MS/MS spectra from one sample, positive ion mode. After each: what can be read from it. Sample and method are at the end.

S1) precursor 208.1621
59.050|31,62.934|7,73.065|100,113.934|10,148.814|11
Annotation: Likely formula C10H22O4 ([M+H]+, ion C10H23O4+). The selected precursor is its M+1 isotope peak. RT = 11.2 min

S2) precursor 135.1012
59.050|3,73.065|100 <C4H9O+ (piece *CCOCC)>,74.069|3,89.060|21 <C4H9O2+ loss of C2H6O>
Annotation: Likely 2-(2-Ethoxyethoxy)ethanol, CCOCCOCCO (C6H14O3, [M+H]+). RT = 11.2 min.
Structure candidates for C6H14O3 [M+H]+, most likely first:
0.80 2-(2-Ethoxyethoxy)ethanol, CCOCCOCCO
0.20 not listed

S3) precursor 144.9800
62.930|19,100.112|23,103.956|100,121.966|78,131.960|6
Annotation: Likely inorganic or metal-containing ion. RT = 11.2 min

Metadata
The study covers: Bacteria, Fungi
Instrument: Q Exactive Plus
Setting: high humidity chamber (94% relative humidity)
Material: building material coupon swab
Title: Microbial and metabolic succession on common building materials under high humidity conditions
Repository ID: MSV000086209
